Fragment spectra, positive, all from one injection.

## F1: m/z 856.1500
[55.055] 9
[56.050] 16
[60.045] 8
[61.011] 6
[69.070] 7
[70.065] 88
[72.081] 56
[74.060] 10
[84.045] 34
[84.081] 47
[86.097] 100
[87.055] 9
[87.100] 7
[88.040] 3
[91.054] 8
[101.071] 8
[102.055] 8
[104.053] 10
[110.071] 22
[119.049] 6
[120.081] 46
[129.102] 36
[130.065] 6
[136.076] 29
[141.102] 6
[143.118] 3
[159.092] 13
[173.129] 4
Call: By mass alone: 120.081 C8H10N+, 86.097 C5H12N+, 84.081 C5H10N+, 72.081 C4H10N+, 70.065 C4H8N+. No formula scored well. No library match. Retention time: 5.5 min.

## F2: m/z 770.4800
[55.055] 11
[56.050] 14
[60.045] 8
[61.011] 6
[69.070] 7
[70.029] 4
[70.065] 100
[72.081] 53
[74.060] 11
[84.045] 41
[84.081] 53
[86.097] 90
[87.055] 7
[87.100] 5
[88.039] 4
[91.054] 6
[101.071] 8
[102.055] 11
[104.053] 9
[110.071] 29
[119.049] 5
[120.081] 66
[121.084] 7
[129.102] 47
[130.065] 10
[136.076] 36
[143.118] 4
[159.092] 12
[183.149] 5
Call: By mass alone: 120.081 C8H10N+, 86.097 C5H12N+, 84.081 C5H10N+, 72.081 C4H10N+, 70.065 C4H8N+. No formula scored well. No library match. Retention time: 5.1 min.

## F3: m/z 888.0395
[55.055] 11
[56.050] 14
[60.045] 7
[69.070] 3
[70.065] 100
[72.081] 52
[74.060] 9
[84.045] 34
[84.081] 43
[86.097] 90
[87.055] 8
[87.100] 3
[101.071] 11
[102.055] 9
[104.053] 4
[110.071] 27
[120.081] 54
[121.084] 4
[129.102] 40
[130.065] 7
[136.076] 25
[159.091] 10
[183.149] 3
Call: By mass alone: 120.081 C8H10N+, 86.097 C5H12N+, 84.081 C5H10N+, 72.081 C4H10N+, 70.065 C4H8N+. No formula scored well. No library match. Retention time: 5.5 min.

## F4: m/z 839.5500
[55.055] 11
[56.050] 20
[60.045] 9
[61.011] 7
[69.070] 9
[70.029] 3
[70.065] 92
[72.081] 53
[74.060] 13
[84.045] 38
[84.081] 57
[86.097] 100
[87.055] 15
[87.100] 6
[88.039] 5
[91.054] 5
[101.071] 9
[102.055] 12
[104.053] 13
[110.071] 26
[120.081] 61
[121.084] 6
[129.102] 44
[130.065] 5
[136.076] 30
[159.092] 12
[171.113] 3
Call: By mass alone: 120.081 C8H10N+, 86.097 C5H12N+, 84.081 C5H10N+, 72.081 C4H10N+, 70.065 C4H8N+. No formula scored well. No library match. Retention time: 5.5 min.

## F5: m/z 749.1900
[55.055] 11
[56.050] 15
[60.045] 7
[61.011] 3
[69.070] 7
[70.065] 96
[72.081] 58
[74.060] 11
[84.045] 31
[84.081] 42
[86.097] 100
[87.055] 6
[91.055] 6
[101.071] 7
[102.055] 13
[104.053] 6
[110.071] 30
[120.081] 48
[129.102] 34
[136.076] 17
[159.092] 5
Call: By mass alone: 120.081 C8H10N+, 86.097 C5H12N+, 84.081 C5H10N+, 72.081 C4H10N+, 70.065 C4H8N+. No formula scored well. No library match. Retention time: 5.3 min.

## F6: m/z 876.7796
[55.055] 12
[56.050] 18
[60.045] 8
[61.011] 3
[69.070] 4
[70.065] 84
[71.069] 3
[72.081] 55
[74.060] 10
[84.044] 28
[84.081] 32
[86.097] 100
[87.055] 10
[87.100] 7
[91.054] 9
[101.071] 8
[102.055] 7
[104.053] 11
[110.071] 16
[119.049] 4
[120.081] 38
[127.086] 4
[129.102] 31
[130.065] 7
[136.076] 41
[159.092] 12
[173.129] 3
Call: By mass alone: 136.076 C8H10NO+, 120.081 C8H10N+, 86.097 C5H12N+, 72.081 C4H10N+, 70.065 C4H8N+. No formula scored well. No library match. Retention time: 5.6 min.

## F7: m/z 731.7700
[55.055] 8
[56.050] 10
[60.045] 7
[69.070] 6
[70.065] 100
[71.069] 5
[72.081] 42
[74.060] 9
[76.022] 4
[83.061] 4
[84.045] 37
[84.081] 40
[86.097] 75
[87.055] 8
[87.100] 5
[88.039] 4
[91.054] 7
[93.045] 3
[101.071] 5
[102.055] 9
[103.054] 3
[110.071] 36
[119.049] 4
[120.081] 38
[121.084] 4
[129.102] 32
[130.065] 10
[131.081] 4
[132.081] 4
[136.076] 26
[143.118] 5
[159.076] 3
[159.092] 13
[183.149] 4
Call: By mass alone: 120.081 C8H10N+, 86.097 C5H12N+, 84.081 C5H10N+, 72.081 C4H10N+, 70.065 C4H8N+. No formula scored well. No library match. Retention time: 4.6 min.

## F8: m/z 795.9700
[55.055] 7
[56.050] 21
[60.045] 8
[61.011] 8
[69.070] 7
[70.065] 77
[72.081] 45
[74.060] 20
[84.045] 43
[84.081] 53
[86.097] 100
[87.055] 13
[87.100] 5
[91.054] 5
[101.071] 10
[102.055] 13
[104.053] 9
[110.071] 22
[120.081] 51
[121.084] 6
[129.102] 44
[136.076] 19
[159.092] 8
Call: By mass alone: 120.081 C8H10N+, 86.097 C5H12N+, 84.081 C5H10N+, 72.081 C4H10N+, 70.065 C4H8N+. No formula scored well. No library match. Retention time: 5.5 min.

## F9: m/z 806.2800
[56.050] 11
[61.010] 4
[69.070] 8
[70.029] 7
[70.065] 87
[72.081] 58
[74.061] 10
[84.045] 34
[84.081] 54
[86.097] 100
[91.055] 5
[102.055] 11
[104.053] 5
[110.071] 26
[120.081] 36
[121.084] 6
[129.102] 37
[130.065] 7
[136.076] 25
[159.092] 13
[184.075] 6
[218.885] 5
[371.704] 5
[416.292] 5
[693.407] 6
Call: By mass alone: 129.102 C6H13N2O+, 86.097 C5H12N+, 84.081 C5H10N+, 72.081 C4H10N+, 70.065 C4H8N+. No formula scored well. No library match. Retention time: 5.9 min.

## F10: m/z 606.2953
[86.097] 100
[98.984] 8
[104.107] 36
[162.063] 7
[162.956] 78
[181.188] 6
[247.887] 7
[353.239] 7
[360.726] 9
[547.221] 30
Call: Mass differences fit C3H9N to 547.221. By mass alone: 104.107 C5H14NO+, 86.097 C5H12N+. Ranked ion formulas (unconfirmed): C30H50KNO7P+ (77% of fragment height). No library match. Retention time: 6.0 min.

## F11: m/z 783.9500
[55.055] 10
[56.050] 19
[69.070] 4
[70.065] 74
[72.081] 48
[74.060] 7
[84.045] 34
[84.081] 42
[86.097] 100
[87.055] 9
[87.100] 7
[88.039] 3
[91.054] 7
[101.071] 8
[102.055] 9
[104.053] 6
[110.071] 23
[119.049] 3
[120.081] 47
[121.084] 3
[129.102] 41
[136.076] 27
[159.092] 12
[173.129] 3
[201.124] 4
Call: By mass alone: 120.081 C8H10N+, 86.097 C5H12N+, 84.081 C5H10N+, 72.081 C4H10N+, 70.065 C4H8N+. No formula scored well. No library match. Retention time: 5.3 min.

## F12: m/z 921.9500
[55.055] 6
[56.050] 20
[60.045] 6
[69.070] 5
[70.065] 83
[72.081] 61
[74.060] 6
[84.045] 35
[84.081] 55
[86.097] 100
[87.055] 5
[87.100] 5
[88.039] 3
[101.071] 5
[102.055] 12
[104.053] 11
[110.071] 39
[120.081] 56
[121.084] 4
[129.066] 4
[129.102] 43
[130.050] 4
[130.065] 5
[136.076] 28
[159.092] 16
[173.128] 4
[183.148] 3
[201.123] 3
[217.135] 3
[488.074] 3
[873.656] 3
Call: By mass alone: 120.081 C8H10N+, 86.097 C5H12N+, 84.081 C5H10N+, 72.081 C4H10N+, 70.065 C4H8N+. No formula scored well. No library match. Retention time: 5.3 min.

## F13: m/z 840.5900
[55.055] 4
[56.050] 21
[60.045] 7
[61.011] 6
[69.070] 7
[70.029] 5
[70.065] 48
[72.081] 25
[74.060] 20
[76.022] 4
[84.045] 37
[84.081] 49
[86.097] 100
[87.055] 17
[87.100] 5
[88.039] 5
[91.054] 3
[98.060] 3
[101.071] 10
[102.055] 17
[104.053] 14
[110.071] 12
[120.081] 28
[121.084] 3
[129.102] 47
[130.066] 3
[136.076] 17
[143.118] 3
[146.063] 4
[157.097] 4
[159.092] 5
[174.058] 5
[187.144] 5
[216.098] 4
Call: By mass alone: 129.102 C6H13N2O+, 86.097 C5H12N+, 84.081 C5H10N+, 84.045 C4H6NO+, 70.065 C4H8N+. No formula scored well. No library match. Retention time: 5.7 min.

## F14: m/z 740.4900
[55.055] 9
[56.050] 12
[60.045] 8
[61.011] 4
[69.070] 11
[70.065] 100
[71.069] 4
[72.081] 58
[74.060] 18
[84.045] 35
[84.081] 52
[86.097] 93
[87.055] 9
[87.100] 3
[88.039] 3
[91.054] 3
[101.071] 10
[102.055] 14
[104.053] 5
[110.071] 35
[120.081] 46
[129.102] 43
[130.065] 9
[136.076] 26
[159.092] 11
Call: By mass alone: 120.081 C8H10N+, 86.097 C5H12N+, 84.081 C5H10N+, 72.081 C4H10N+, 70.065 C4H8N+. No formula scored well. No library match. Retention time: 5.2 min.

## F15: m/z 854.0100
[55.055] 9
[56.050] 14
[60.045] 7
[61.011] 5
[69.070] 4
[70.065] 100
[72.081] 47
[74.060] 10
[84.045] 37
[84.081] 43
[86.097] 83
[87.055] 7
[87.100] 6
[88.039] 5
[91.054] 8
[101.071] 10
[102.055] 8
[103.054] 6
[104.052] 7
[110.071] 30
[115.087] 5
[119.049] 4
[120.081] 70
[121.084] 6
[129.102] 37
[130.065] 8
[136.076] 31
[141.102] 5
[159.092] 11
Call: By mass alone: 120.081 C8H10N+, 86.097 C5H12N+, 84.081 C5H10N+, 72.081 C4H10N+, 70.065 C4H8N+. No formula scored well. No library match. Retention time: 5.2 min.

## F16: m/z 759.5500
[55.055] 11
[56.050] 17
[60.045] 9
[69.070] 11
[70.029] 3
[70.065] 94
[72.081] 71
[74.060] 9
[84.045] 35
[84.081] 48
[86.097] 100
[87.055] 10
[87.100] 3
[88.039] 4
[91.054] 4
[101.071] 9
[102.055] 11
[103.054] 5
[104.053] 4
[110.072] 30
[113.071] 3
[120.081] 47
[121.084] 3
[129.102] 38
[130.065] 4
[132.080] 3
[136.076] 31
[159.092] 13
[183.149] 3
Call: By mass alone: 120.081 C8H10N+, 86.097 C5H12N+, 84.081 C5H10N+, 72.081 C4H10N+, 70.065 C4H8N+. Ranked ion formulas (unconfirmed): C44H75N2O8+ (95% of fragment height). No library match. Retention time: 5.3 min.

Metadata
Organism or sample type: Mus musculus
Mass spectrometer: Q Exactive
Sample metadata: material: liver; extract: methanol-water (1:1); method: reverse phase C18, positive ESI, Q Exactive
Study: ABX 3D Mouse Plates 1-16
